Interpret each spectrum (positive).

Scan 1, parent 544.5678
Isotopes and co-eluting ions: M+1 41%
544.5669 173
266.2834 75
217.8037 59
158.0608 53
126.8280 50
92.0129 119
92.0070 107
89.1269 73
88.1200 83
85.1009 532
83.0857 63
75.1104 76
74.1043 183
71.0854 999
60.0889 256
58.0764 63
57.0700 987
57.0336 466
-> By mass alone: 85.1009 C6H13+, 83.0857 C6H11+, 71.0854 C5H11+, 57.0700 C4H9+, 57.0336 C3H5O+. Retention 26.6 min. CE 30.

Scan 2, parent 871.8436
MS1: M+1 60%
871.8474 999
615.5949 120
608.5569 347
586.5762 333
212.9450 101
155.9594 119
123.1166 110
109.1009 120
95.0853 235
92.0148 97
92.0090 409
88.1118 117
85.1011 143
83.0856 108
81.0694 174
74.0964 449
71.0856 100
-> By mass alone: 123.1166 C9H15+, 109.1009 C8H13+, 95.0853 C7H11+, 88.1118 C5H14N+, 85.1011 C6H13+, 83.0856 C6H11+, 81.0694 C6H9+, 74.0964 C4H12N+, 71.0856 C5H11+. Retention 26.6 min. CE 30.

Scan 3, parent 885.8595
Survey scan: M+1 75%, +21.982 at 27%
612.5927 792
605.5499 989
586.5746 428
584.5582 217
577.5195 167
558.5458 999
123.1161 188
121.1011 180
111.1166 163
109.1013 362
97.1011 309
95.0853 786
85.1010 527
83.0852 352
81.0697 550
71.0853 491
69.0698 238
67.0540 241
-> By mass alone: 123.1161 C9H15+, 121.1011 C9H13+, 111.1166 C8H15+, 109.1013 C8H13+, 97.1011 C7H13+, 95.0853 C7H11+, 85.1010 C6H13+, 83.0852 C6H11+, 81.0697 C6H9+, 71.0853 C5H11+, 69.0698 C5H9+, 67.0540 C5H7+. Retention 26.7 min. CE 30.

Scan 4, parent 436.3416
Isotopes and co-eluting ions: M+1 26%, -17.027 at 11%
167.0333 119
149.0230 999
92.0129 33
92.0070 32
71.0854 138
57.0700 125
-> Likely formula C26H42O4 ([M+NH4]+, ion C26H46NO4+). Likely class: Benzene and substituted derivatives. Confidence 0.92. Retention 26.7 min. CE 30.
Peak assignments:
- 167.0333: C8H7O4+
- 149.0230: C8H5O3+
- 71.0854: C5H11+
- 57.0700: C4H9+
Ranked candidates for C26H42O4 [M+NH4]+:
- Dinonyl phthalate, CCCCCCCCCOC(=O)c1ccccc1C(=O)OCCCCCCCCC, p=11%
- Octyl decyl phthalate, CCCCCCCCCCOC(=O)c1ccccc1C(=O)OCCCCCCCC, p=5%
- 1-O-heptyl 2-O-undecyl benzene-1,2-dicarboxylate, CCCCCCCCCCCOC(=O)c1ccccc1C(=O)OCCCCCCC, p=4%
- bis(2-ethylheptyl) benzene-1,2-dicarboxylate, CCCCCC(CC)COC(=O)c1ccccc1C(=O)OCC(CC)CCCCC, p=3%
- not listed, p=77%

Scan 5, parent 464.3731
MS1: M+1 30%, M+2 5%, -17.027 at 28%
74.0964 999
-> Ion formula probably C28H50NO4+. Confidence 0.78. Retention 26.6 min. CE 30.
Peak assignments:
- 74.0964: C4H12N+

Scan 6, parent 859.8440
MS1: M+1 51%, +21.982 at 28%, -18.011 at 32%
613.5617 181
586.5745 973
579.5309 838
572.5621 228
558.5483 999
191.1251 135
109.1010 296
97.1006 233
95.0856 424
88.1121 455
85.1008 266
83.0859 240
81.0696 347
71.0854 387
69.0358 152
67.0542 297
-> By mass alone: 109.1010 C8H13+, 97.1006 C7H13+, 95.0856 C7H11+, 88.1121 C5H14N+, 85.1008 C6H13+, 83.0859 C6H11+, 81.0696 C6H9+, 71.0854 C5H11+, 67.0542 C5H7+. Retention 26.7 min. CE 30.

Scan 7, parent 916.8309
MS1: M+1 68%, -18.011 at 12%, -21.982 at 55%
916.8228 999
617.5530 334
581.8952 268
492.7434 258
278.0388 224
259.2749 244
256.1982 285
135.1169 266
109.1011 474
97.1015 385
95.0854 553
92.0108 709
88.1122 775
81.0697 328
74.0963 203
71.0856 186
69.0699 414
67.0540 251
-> By mass alone: 135.1169 C10H15+, 109.1011 C8H13+, 97.1015 C7H13+, 95.0854 C7H11+, 88.1122 C5H14N+, 81.0697 C6H9+, 74.0963 C4H12N+, 71.0856 C5H11+, 69.0699 C5H9+, 67.0540 C5H7+. Retention 26.6 min. CE 30.

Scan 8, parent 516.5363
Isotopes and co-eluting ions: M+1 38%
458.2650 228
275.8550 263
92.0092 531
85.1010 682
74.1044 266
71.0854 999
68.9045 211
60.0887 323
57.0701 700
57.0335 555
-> By mass alone: 85.1010 C6H13+, 71.0854 C5H11+, 57.0701 C4H9+, 57.0335 C3H5O+. Retention 26.7 min. CE 30.

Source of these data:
Organism: Mus musculus
MS platform: Thermo Q Exactive Orbitrap
Strain: 3T3-L1
Time: 96 h
Genotype: Bckdha knockout
Dose: 100 uM
Material: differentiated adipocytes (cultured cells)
Cobalamin: 500 nM
Treatment: iso-FA 16:0[D7] tracer
Data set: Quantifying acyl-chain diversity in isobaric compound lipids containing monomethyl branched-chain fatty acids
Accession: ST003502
